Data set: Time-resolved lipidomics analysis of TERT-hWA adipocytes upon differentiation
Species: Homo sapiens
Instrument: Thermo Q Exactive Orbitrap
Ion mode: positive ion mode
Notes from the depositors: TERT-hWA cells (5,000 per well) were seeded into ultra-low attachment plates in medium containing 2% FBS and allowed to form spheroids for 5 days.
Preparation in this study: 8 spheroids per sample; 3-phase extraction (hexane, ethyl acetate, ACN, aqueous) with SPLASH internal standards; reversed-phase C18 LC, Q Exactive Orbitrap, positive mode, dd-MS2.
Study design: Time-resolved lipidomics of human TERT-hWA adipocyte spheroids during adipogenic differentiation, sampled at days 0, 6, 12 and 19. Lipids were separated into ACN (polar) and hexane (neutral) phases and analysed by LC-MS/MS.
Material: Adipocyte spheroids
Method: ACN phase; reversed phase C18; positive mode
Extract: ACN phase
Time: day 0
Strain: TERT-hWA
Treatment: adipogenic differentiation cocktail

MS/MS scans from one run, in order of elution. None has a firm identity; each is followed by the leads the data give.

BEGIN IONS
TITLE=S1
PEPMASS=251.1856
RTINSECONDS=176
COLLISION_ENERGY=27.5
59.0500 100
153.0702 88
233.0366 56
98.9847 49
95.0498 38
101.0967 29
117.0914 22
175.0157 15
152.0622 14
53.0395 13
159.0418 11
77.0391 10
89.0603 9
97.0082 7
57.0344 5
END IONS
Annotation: Ion C12H27O5+, likely [M+H]+ of C12H26O5; structure open. The spectrum may be mixed.

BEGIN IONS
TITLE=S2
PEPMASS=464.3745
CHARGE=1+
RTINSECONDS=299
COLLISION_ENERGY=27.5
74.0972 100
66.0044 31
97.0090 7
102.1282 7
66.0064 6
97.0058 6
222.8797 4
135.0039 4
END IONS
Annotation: Tentative composition C28H50NO4+. A better scan would help confirm this.
Assigned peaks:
  74.0972 C4H12N+
  102.1282 C6H16N+
Chance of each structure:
  Didecyl phthalate, CCCCCCCCCCOC(=O)c1ccccc1C(=O)OCCCCCCCCCC as [M+NH4]+, p=0.07
  CCN(CC)C(=O)CCC(C)C1CCC2C3C(O)CC4CC(O)CCC4(C)C3CC(O)C12C as [M+H]+, p=0.04
  something else, p=0.89

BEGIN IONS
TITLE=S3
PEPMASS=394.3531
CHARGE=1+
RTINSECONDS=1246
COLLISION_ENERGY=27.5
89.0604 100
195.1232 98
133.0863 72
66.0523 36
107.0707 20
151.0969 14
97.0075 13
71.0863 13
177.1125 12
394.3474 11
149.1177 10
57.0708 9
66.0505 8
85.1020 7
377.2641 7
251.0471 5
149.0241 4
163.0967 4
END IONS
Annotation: Ion C21H48NO5+, likely [M+NH4]+ of C21H44O5; structure open. Likely class: Organooxygen compounds.
Assigned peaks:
  57.0708 C4H9+
  71.0863 C5H11+
  85.1020 C6H13+
  107.0707 C4H11O3+
  149.1177 C7H17O3+
  151.0969 C6H15O4+
  163.0967 C7H15O4+
  195.1232 C8H19O5+
Chance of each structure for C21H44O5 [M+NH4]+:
  2-[2-[2-(2-tridecoxyethoxy)ethoxy]ethoxy]ethanol, CCCCCCCCCCCCCOCCOCCOCCOCCO, p=0.23
  CCCCCCCCCCCC(C)OCCOCCOCCOCCO (in silico), p=0.04
  something else, p=0.73

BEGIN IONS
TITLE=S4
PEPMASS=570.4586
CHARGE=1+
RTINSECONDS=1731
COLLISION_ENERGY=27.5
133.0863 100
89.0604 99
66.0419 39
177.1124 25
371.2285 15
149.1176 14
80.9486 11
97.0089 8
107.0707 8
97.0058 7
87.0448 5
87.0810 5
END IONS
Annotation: Ion C29H64NO9+, likely [M+NH4]+ of C29H60O9; structure open. Likely class: Organooxygen compounds.
Assigned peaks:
  87.0448 C4H7O2+
  87.0810 C5H11O+
  89.0604 C4H9O2+
  107.0707 C4H11O3+
  133.0863 C6H13O3+
  149.1176 C7H17O3+
  177.1124 C8H17O4+
  371.2285 C16H35O9+
Chance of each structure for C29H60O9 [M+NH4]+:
  CCCCCCCCCCCCCOCCOCCOCCOCCOCCOCCOCCOCCO, p=0.12
  CCCCCCCCCCCC(C)OCCOCCOCCOCCOCCOCCOCCOCCO, p=0.10
  CCCCCCCCCCOCCOCCOCCOCCOCCOCCOCCOCCOC(C)C, p=0.05
  CC(C)CCCCCCCCCCOCCOCCOCCOCCOCCOCCOCCOCCO, p=0.03
  something else, p=0.70

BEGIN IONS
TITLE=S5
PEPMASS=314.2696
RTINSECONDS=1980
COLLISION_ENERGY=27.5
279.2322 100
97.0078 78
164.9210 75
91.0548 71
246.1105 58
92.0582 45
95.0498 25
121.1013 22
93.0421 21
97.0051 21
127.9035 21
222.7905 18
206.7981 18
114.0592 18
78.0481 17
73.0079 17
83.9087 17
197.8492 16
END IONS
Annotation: Tentative composition C18H36NO3+. Some main peaks are unassigned, so the spectrum may be mixed. The spectrum may be mixed.

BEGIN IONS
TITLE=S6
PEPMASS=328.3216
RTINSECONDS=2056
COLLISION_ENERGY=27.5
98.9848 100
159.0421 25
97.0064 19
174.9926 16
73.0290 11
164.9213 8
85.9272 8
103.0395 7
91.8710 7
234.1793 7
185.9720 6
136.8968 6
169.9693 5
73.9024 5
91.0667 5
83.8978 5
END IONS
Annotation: By mass alone: 103.0395 C4H7O3+, 73.0290 C3H5O2+. No confident formula. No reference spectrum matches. The spectrum may be mixed.

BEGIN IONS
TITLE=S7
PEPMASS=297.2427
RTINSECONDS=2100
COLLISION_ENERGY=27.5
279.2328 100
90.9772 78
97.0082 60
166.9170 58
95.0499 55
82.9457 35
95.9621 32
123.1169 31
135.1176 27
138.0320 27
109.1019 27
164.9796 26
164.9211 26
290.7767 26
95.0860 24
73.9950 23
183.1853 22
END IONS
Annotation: A weak lead: FA 18:2;O, C18H32O3, [M+H]+. Some main peaks are unassigned, so the spectrum may be mixed.
